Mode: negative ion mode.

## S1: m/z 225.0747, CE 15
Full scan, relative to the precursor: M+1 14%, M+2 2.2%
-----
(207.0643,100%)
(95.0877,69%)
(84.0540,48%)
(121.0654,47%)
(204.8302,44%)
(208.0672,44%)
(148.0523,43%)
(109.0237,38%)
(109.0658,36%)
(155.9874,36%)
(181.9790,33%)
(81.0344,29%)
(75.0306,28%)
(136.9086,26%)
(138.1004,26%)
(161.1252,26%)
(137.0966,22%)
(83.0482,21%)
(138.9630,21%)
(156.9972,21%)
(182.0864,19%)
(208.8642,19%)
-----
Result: Ion formula probably C11H13O5-. A better scan would help confirm this. Some main peaks are unassigned, so the spectrum may be mixed. Retention time: 5.0 min.

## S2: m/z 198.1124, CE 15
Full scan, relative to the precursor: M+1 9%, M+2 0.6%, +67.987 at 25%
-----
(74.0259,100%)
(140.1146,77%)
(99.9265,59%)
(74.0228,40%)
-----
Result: Ion formula probably C10H16NO3-. A better scan would help confirm this. Some main peaks are unassigned, so the spectrum may be mixed. Retention time: 5.9 min.

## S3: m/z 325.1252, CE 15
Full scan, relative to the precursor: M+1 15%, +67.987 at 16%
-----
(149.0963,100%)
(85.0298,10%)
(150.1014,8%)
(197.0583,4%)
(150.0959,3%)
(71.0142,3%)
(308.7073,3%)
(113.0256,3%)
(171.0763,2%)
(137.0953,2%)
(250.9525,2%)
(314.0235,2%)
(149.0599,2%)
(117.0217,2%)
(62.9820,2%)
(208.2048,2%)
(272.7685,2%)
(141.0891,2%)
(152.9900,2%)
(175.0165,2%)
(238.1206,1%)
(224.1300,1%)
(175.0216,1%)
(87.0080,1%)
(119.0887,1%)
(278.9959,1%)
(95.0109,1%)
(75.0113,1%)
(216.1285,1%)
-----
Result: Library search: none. Formula candidates: C11H21N2O9- (score 0.27, explains 66%). Retention time: 6.6 min.

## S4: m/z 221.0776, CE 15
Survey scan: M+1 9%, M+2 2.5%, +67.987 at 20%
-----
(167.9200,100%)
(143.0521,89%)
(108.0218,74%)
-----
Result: Ion formula probably C7H13N2O6-. A better scan would help confirm this. Some main peaks are unassigned, so the spectrum may be mixed. Retention time: 5.3 min.

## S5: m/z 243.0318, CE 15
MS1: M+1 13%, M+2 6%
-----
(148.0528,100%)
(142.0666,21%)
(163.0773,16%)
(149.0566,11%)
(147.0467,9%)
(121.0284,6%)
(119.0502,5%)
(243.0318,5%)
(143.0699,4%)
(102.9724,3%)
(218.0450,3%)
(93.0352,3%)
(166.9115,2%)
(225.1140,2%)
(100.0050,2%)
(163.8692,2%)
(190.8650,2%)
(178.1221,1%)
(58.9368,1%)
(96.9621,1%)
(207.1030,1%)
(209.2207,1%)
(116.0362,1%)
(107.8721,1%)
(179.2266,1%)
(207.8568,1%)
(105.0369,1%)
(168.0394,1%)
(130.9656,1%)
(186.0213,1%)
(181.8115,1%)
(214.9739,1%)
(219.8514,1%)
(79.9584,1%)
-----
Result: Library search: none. Formula candidates: C10H11O5S- (score 0.31, explains 48%). Retention time: 5.7 min.

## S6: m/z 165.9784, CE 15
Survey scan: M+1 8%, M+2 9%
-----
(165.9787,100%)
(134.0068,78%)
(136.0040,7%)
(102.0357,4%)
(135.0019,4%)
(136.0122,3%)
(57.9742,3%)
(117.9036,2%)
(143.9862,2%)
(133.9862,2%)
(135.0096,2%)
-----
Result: [M-H]- of C7H5NS2, probably 2-Mercaptobenzothiazole, Sc1nc2ccccc2s1. A better scan would help confirm this. Retention time: 6.3 min.
Chance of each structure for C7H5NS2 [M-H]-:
- 2-Mercaptobenzothiazole, Sc1nc2ccccc2s1, p=71%
- something else, p=29%
Assigned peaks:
- 165.9787 precursor
- 134.0068 C7H4NS- (S lost)
- 102.0357 C7H4N- (S2 lost)

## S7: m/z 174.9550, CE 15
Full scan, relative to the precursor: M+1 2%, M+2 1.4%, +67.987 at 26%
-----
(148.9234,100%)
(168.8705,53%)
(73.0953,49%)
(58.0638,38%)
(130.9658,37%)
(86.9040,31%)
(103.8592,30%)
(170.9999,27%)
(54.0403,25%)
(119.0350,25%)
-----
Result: Ion formula probably CH5O6P2-. A better scan would help confirm this. Some main peaks are unassigned, so the spectrum may be mixed. Retention time: 5.5 min.

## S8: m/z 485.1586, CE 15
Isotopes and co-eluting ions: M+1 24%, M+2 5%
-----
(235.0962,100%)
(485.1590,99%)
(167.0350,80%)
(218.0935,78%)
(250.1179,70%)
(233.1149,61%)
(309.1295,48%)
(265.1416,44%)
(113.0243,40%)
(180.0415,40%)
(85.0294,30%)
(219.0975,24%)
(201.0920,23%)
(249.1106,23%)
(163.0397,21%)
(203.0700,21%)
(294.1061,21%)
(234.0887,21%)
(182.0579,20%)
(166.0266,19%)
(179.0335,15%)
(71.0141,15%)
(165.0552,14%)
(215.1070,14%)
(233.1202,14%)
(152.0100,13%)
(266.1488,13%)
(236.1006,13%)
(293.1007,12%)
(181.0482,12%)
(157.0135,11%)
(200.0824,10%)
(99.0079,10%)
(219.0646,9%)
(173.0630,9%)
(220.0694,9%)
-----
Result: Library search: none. No formula scored well. Precursor loses C6H8O6 to 309.1295. Retention time: 4.3 min.

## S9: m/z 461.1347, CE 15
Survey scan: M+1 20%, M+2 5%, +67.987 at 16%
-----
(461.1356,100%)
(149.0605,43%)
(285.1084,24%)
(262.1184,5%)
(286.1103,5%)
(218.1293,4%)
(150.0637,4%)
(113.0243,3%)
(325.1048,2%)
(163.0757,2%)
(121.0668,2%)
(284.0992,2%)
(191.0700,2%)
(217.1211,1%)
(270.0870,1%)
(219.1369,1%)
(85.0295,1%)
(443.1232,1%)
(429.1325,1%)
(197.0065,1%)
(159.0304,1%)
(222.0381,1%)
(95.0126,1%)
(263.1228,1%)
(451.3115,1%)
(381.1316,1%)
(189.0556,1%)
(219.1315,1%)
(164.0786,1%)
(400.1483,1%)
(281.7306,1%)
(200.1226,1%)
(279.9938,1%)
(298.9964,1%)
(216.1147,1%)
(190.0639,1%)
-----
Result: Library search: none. Formula candidates: C25H21N2O7- (score 0.34, explains 94%); C18H26N2O10P- (score 0.17, explains 97%). Retention time: 5.6 min.

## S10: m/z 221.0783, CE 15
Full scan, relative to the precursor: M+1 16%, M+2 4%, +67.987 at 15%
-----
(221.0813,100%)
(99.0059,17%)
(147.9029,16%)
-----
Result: Ion formula C10H14NaO4-; adduct and structure open. This ion alone may not settle the call. Retention time: 5.5 min.
Assigned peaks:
- 221.0813 precursor
- 99.0059 C2H4NaO3-

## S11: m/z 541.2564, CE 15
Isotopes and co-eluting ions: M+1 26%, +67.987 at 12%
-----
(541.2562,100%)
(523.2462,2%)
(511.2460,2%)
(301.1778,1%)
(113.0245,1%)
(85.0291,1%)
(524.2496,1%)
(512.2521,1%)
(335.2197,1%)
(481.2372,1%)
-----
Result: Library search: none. Formula candidates: C29H37N2O8- (score 0.36, explains 100%). Precursor loses H2O to 523.2462, CH2O to 511.2460, C2H4O2 to 481.2372. Retention time: 6.0 min.

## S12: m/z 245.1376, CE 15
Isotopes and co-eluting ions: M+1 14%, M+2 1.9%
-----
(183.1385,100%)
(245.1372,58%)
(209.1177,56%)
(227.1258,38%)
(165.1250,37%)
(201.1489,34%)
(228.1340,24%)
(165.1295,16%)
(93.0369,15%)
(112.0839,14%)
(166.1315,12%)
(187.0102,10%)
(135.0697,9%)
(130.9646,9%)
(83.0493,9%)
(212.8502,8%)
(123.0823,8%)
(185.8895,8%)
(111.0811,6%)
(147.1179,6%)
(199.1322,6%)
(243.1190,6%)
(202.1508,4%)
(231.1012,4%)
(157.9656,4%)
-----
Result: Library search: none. No formula scored well. Precursor loses 2 H2O to 209.1177, CO2 to 201.1489. Retention time: 4.6 min.

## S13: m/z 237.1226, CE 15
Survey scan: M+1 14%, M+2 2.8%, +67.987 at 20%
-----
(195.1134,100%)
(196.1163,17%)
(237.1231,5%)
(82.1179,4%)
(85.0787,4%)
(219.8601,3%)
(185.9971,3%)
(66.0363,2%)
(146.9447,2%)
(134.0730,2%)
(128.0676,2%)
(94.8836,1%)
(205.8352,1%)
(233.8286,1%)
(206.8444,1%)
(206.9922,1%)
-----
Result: C12H17N2O3-; most likely C12H18N2O3 as [M-H]-. No structure assigned. A better scan would help confirm this. Retention time: 4.4 min.
Assigned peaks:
- 237.1231 precursor
- 195.1134 C10H15N2O2- (C2H2O lost)

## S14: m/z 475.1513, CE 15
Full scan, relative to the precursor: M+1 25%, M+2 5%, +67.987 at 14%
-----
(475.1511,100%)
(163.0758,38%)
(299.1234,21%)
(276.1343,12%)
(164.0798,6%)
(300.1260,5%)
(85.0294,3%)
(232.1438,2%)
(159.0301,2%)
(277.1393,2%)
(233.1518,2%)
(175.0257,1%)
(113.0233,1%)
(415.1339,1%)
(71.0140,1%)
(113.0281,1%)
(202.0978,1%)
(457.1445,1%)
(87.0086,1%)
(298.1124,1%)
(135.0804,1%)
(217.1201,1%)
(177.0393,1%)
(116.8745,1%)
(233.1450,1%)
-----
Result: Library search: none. Formula candidates: C26H23N2O7- (score 0.32, explains 96%). Retention time: 6.1 min.

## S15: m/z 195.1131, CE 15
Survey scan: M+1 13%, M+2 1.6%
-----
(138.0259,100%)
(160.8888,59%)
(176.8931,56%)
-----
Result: Ion formula probably C10H15N2O2-. A better scan would help confirm this. Some main peaks are unassigned, so the spectrum may be mixed. Retention time: 4.4 min.

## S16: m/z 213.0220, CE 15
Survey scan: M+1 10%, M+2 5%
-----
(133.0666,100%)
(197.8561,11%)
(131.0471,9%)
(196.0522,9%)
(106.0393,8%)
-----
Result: Ion formula probably C9H9O4S-. Retention time: 5.9 min.
Chance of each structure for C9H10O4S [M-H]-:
- chavicol hydrogen sulfate, C=CCc1ccc(OS(=O)(=O)O)cc1, p=8%
- (2-prop-2-enylphenyl) hydrogen sulfate, C=CCc1ccccc1OS(=O)(=O)O (in silico), p=3%
- something else, p=89%
Assigned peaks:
- 133.0666 C9H9O- (SO3 lost)

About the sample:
Mass spectrometer: Waters SYNAPT G2-S
